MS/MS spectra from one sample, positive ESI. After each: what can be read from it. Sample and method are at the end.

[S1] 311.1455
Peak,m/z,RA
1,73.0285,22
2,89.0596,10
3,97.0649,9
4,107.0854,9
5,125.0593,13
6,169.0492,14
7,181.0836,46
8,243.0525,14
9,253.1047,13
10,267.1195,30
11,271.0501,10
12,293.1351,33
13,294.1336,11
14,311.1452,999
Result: Neutral losses: H2O to 293.1351. Low-mass fragments fit 107.0854 C8H11+, 89.0596 C4H9O2+, 73.0285 C3H5O2+. Often a marker: 89.0596 (polyethylene glycol unit); isomers are possible. RT 85 s.

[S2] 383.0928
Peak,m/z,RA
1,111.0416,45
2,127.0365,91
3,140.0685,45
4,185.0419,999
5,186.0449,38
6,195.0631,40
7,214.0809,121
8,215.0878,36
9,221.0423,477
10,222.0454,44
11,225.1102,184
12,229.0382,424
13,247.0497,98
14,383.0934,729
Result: Ion C15H20NaO10+, likely [M+Na]+ of C15H20O10; structure open. A better scan would help confirm this. RT 85 s.
Peak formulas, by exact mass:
- 111.0416 C4H8NaO2+
- 127.0365 C4H8NaO3+
- 185.0419 C6H10NaO5+ (C9H10O5 lost)
- 221.0423 C9H10NaO5+ (C6H10O5 lost)
- 383.0934 precursor
Structure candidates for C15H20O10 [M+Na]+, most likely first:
- Benzoic acid + 1O, 2MeO, O-Hex, COc1cc(C(=O)OC2OC(CO)C(O)C(O)C2O)cc(OC)c1O (7%)
- COc1cc(C(=O)OC2OC(CO)C(O)C(O)C2O)cc(O)c1OC (5%)
- Glucosyringic acid, COc1cc(C(=O)O)cc(OC)c1OC1OC(CO)C(O)C(O)C1O (4%)
- something else (84%)

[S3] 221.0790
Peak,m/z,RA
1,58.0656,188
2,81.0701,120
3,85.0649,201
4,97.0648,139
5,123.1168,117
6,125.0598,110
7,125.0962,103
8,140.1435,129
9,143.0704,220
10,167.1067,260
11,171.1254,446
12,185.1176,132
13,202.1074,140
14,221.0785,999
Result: Ion C10H14NaO4+, likely [M+Na]+ of C10H14O4; structure open. A better scan would help confirm this. RT 85 s.
Peak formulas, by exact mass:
- 81.0701 C6H9+ (C4H5NaO4 lost)
- 85.0649 C5H9O+ (C5H5NaO3 lost)
- 97.0648 C6H9O+ (C4H5NaO3 lost)
- 125.0598 C7H9O2+ (C3H5NaO2 lost)
- 143.0704 C7H11O3+ (C3H3NaO lost)
- 221.0785 precursor
Structure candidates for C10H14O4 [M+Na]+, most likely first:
- Guaifenesin, COc1ccccc1OCC(O)CO (14%)
- something else (86%)

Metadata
Species: Homo sapiens
Acquired on: Q Exactive
Extract: ethanol-water (9:1)
Method: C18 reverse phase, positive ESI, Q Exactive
Material: arm skin swab
Time: day 1
Tags: SEED, untargeted metabolomics, fecal
